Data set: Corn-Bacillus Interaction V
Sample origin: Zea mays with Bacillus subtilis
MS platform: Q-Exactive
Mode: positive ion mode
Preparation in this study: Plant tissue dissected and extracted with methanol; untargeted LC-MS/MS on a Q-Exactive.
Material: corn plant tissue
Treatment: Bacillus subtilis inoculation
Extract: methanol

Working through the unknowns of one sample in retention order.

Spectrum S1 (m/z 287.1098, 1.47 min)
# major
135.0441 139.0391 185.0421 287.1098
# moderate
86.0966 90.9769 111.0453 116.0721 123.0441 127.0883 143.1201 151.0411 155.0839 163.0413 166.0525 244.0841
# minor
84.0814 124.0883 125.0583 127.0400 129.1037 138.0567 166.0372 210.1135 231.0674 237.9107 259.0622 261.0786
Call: Small ions: 123.0441 C7H7O2+, 86.0966 C5H12N+, 84.0814 C5H10N+. Possible markers: 86.0966 (leucine or isoleucine immonium). No confident formula. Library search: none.

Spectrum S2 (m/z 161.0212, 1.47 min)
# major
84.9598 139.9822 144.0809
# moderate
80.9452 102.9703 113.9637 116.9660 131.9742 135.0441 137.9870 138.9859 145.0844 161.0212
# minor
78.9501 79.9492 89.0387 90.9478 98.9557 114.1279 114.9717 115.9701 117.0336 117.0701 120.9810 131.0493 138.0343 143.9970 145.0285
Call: Reads as inorganic or metal-containing ion. (p = 0.80)

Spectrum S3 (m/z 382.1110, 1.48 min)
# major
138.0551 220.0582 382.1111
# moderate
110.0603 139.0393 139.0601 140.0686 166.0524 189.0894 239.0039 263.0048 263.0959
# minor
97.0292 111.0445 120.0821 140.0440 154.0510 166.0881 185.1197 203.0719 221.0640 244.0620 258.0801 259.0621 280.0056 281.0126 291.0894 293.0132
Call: Mass differences fit C6H10O5 to 220.0582. Small ions: 139.0393 C7H7O3+, 138.0551 C7H8NO2+, 111.0445 C6H7O2+, 110.0603 C6H8NO+. No confident formula. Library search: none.

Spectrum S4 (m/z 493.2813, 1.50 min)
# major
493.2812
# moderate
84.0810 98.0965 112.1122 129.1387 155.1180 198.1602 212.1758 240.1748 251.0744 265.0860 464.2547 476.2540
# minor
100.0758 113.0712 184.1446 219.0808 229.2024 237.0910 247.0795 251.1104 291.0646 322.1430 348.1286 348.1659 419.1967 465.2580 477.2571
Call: [M+H]+ of C28H36N4O4; a weak lead is O=C1C2c3cc(ccc3OC2c2ccc(O)cc2)C2CC(O)=NCCCN1CCCCNCCCN2 or something close to it. Likely class: 2-arylbenzofuran flavonoids. (p = 0.52).
Peak formulas, by exact mass: 84.0810 = C5H10N+; 98.0965 = C6H12N+; 100.0758 = C5H10NO+; 112.1122 = C7H14N+; 113.0712 = C5H9N2O+; 129.1387 = C7H17N2+; 155.1180 = C8H15N2O+; 184.1446 = C9H18N3O+; 198.1602 = C10H20N3O+; 212.1758 = C11H22N3O+; 219.0808 = C16H11O+; 229.2024 = C11H25N4O+; 237.0910 = C16H13O2+; 240.1748 = C17H22N+; 265.0860 = C17H13O3+; 291.0646 = C18H11O4+; 322.1430 = C20H20NO3+; 419.1967 = C25H27N2O4+; 464.2547 = C27H34N3O4+; 476.2540 = C28H34N3O4+; 493.2812 = C28H37N4O4+ precursor
Chance of each structure for C28H36N4O4 [M+H]+: O=C1C2c3cc(ccc3OC2c2ccc(O)cc2)C2CC(O)=NCCCN1CCCCNCCCN2 42%; O=C1CC2NCCCNCCCCN(CCCN1)C(=O)C1c3c(cccc32)OC1c1ccc(O)cc1 13%; O=C1CC2NCCCNCCCCN(CCCN1)C(=O)C=Cc1ccc(O)c(c1)Oc1ccc2cc1 6%; something else 39%

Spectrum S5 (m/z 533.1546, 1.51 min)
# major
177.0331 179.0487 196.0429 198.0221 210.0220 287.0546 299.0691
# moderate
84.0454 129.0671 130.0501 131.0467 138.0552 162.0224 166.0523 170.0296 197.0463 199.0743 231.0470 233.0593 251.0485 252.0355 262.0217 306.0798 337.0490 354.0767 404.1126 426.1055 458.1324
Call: Ion C20H29N4O11S+, likely [M+H]+ of C20H28N4O11S; structure open. Likely class: Carboxylic acids and derivatives. (p = 0.79).
Peak formulas, by exact mass: 84.0454 = C4H6NO+; 130.0501 = C5H8NO3+; 138.0552 = C7H8NO2+; 162.0224 = C5H8NO3S+; 170.0296 = C3H8NO7+; 196.0429 = C9H10NO2S+; 198.0221 = C8H8NO3S+; 199.0743 = C5H15N2O4S+; 210.0220 = C9H8NO3S+; 252.0355 = C7H10NO9+; 299.0691 = C12H15N2O5S+; 306.0798 = C15H16NO4S+; 337.0490 = C14H13N2O6S+; 404.1126 = C15H22N3O8S+; 458.1324 = C14H26N4O11S+•

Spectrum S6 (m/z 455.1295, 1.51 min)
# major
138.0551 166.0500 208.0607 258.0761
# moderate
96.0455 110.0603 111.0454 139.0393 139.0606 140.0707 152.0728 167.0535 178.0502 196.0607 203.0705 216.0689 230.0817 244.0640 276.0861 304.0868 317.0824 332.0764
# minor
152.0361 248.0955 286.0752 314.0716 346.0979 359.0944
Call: Small ions: 140.0707 C7H10NO2+, 139.0393 C7H7O3+, 138.0551 C7H8NO2+, 110.0603 C6H8NO+. No confident formula. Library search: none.

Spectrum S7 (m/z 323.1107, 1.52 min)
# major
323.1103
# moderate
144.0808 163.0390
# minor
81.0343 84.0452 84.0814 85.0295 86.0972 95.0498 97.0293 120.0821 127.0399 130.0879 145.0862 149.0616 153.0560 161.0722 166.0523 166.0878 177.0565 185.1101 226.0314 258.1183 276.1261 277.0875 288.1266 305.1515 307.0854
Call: Small ions: 144.0808 C10H10N+, 95.0498 C6H7O+, 86.0972 C5H12N+, 84.0452 C4H6NO+. No confident formula. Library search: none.

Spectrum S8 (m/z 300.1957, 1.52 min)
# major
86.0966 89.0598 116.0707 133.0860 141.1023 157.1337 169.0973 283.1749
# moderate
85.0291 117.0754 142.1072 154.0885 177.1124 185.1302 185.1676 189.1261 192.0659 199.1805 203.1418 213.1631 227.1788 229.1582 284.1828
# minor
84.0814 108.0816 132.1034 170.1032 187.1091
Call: Small ions: 116.0707 C5H10NO2+, 89.0598 C4H9O2+, 86.0966 C5H12N+, 85.0291 C4H5O2+. Possible markers: 89.0598 (polyethylene glycol unit), 86.0966 (leucine or isoleucine immonium). No confident formula. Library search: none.

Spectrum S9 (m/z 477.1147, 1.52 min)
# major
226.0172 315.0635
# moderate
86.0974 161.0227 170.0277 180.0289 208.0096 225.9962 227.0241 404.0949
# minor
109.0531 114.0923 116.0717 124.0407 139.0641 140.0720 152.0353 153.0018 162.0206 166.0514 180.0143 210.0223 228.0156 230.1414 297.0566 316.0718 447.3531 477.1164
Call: Ion C18H25N2O11S+, likely [M+H]+ of C18H24N2O11S; structure open. (p = 0.72).
Peak formulas, by exact mass: 86.0974 = C5H12N+; 161.0227 = C9H5O3+; 170.0277 = C7H8NO2S+; 180.0289 = C8H6NO4+; 208.0096 = C5H6NO8+; 226.0172 = C9H8NO4S+; 315.0635 = C12H15N2O6S+; 477.1164 = C18H25N2O11S+ precursor

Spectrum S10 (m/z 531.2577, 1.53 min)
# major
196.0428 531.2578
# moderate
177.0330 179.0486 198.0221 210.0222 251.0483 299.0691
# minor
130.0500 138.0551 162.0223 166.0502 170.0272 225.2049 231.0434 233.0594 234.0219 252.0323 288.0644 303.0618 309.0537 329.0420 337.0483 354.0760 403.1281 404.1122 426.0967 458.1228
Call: Ion C28H36N4NaO5+, likely [M+Na]+ of C28H36N4O5; structure open. Another ion of the same compound would help confirm this. (p = 0.90).
Peak formulas, by exact mass: 130.0500 = C5H8NO3+; 138.0551 = C7H8NO2+; 166.0502 = C8H8NO3+; 179.0486 = C13H7O+; 225.2049 = C10H26N4Na+; 233.0594 = C16H9O2+; 299.0691 = C18H12NaO3+; 329.0420 = C18H10NaO5+; 403.1281 = C21H20N2NaO5+; 531.2578 = C28H36N4NaO5+ precursor

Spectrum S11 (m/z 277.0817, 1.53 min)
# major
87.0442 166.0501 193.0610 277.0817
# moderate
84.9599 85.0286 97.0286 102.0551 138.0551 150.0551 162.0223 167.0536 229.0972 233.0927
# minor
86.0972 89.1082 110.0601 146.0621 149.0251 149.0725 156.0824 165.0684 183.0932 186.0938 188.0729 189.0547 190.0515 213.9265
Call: Tentative formulas, best first: C13H13N2O5+ 0.70. The first would be C13H12N2O5 as [M+H]+. If C13H13N2O5+: fragments: 233.0927 C12H13N2O3+, 193.0610 C9H9N2O3+, 166.0501 C8H8NO3+, 150.0551 C8H8NO2+, 138.0551 C7H8NO2+, 110.0601 C6H8NO+, 102.0551 C4H8NO2+, 97.0286 C5H5O2+, 87.0442 C4H7O2+, 85.0286 C4H5O2+. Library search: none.

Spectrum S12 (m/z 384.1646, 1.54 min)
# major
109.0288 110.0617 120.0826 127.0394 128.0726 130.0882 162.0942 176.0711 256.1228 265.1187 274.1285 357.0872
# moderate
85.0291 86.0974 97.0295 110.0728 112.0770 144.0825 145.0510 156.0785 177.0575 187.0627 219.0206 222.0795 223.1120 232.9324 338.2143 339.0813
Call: Small ions: 145.0510 C7H5N4+, 127.0394 C6H7O3+, 109.0288 C6H5O2+, 85.0291 C4H5O2+. No confident formula. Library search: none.

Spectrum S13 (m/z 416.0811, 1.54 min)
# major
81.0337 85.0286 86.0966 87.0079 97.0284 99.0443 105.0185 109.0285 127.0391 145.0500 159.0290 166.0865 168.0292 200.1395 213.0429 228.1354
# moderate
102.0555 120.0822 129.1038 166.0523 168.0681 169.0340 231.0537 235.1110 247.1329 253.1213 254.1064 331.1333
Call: Ion C16H18NO12+, likely [M+H]+ of C16H17NO12; structure open. (p = 0.77).
Peak formulas, by exact mass: 81.0337 = C5H5O+; 85.0286 = C4H5O2+; 86.0966 = C5H12N+; 87.0079 = C3H3O3+; 97.0284 = C5H5O2+; 99.0443 = C5H7O2+; 102.0555 = C4H8NO2+; 105.0185 = C3H5O4+; 109.0285 = C6H5O2+; 127.0391 = C6H7O3+; 145.0500 = C6H9O4+; 159.0290 = C6H7O5+; 166.0865 = C9H12NO2+; 168.0292 = C7H6NO4+; 213.0429 = C12H7NO3+•; 231.0537 = C12H9NO4+•

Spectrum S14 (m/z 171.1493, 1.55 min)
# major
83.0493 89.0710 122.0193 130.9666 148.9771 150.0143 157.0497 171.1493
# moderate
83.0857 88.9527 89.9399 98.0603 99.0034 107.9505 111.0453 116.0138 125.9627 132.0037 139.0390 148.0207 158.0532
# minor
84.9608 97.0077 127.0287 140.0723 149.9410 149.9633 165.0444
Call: Ion formula probably C9H19N2O+. May be an in-source fragment. Much of the strong signal is not assigned to this ion.

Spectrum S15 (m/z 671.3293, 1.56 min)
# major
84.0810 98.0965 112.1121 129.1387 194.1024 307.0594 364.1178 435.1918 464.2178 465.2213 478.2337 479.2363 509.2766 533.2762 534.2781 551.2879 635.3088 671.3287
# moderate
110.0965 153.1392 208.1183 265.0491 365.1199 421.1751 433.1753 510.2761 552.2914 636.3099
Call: Mass differences fit 2 H2O to 635.3088, C6H10O5 to 509.2766. Small ions: 153.1392 C9H17N2+, 129.1387 C7H17N2+, 112.1121 C7H14N+, 110.0965 C7H12N+, 98.0965 C6H12N+, 84.0810 C5H10N+. Possible markers: 84.0810 (lysine or pipecolate immonium). No confident formula. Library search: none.
